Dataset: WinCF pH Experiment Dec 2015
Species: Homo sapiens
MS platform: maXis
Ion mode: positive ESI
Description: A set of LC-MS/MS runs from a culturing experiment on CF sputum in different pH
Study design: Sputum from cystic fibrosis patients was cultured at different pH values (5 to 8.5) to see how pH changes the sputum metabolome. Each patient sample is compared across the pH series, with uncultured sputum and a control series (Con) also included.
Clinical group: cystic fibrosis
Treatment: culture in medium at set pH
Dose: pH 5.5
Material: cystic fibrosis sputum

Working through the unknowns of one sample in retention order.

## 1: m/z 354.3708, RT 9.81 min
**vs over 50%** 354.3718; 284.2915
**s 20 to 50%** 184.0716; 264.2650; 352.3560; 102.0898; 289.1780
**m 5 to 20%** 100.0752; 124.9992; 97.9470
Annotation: Unknown.

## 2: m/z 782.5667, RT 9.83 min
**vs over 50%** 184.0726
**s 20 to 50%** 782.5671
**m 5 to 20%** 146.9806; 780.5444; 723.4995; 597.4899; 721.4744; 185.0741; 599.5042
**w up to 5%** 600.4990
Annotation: Ion formula probably C44H81NO8P+. Class: Glycerophospholipids.
Peak assignments: 184.0726 C5H15NO4P+ | 600.4990 C38H66NO4+ | 782.5671 C44H81NO8P+ (precursor)

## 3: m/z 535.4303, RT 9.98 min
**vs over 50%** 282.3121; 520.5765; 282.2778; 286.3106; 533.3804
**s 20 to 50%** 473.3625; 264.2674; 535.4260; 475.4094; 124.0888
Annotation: Losses from the precursor: C2H4O2 to 475.4094.

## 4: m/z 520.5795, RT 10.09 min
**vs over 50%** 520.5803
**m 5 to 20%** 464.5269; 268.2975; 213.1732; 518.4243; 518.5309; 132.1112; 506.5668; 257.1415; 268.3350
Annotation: Ion formula probably C36H74N+.

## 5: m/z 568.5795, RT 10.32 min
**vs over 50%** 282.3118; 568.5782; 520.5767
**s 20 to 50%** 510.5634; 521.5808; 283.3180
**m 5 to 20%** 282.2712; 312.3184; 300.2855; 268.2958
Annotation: Losses from the precursor: CH4S to 520.5767.

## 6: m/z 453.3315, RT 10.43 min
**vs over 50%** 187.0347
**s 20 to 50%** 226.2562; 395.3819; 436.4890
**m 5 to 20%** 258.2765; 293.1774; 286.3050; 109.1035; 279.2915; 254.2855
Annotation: Ion formula probably C30H45O3+. A better scan would help confirm this. Some main peaks are unassigned, so the spectrum may be mixed.

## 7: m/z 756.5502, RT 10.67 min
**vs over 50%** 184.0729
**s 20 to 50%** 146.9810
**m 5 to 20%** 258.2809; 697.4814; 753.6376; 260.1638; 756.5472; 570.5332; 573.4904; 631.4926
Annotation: Likely formula C42H78NO8P ([M+H]+, ion C42H79NO8P+). Class: Glycerophospholipids.
Peak assignments: 184.0729 C5H15NO4P+ | 260.1638 C16H22NO2+ | 697.4814 C39H70O8P+ | 756.5472 C42H79NO8P+ (precursor)

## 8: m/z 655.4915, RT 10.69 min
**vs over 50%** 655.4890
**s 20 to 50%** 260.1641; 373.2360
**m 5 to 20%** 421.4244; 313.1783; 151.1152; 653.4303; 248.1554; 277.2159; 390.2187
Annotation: Unknown.

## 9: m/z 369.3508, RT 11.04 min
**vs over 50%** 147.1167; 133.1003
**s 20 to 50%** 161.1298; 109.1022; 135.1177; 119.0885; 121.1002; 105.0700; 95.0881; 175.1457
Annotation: [M+H-2H2O]+ of C27H48O2; a weak lead is 5beta-cholestane-3alpha,7alpha-diol, CC(C)CCCC(C)C1CCC2C3C(O)CC4CC(O)CCC4(C)C3CCC12C or something close to it.

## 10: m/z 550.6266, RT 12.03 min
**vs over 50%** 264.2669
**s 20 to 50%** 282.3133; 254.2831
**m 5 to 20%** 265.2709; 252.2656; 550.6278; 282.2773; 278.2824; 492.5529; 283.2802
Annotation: Ion formula probably C38H80N+.

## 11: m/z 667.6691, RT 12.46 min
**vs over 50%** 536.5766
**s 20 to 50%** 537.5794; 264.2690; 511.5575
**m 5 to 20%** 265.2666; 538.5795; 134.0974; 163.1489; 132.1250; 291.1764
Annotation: Candidate ion formulas, none certain: C42H87N2O3+ (49% of fragment height).

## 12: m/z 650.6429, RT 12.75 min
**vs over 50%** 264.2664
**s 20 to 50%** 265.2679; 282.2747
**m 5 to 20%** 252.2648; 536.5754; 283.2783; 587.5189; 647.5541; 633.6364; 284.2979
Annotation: Likely formula C42H83NO3 ([M+H]+, ion C42H84NO3+). Class: Sphingolipids.
Peak assignments: 264.2664 C18H34N+ | 536.5754 C36H74NO+

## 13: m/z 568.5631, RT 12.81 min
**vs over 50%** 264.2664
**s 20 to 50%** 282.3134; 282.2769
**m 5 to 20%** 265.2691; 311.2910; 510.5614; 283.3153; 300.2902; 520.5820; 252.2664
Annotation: Probably Cer 36:0;O2, C36H73NO3, as [M+H]+.
Peak assignments: 252.2664 C17H34N+ | 264.2664 C18H34N+ | 282.2769 C18H36NO+ | 282.3134 C19H40N+ | 300.2902 C18H38NO2+ | 311.2910 C20H39O2+ | 510.5614 C34H72NO+

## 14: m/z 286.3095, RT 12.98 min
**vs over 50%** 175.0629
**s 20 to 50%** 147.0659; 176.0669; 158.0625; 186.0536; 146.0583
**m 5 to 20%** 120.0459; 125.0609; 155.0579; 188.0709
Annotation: Unknown.

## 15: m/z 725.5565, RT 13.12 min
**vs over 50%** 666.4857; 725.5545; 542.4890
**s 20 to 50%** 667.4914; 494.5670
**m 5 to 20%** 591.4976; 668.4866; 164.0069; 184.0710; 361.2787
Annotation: Tentatively the lipid SM 36:4;O2 (C41H77N2O6P, [M+H]+).
Peak assignments: 494.5670 C34H72N+ | 542.4890 C36H64NO2+ | 666.4857 C38H69NO6P+ | 668.4866 C37H69N2O6P+• | 725.5545 C41H78N2O6P+ (precursor)

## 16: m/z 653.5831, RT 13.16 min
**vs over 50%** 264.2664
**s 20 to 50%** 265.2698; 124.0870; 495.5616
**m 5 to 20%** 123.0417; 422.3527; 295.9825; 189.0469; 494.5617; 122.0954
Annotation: Ion formula probably C42H78NaO3+. Another ion of the same compound would help confirm this. Some main peaks are unassigned, so the spectrum may be mixed.
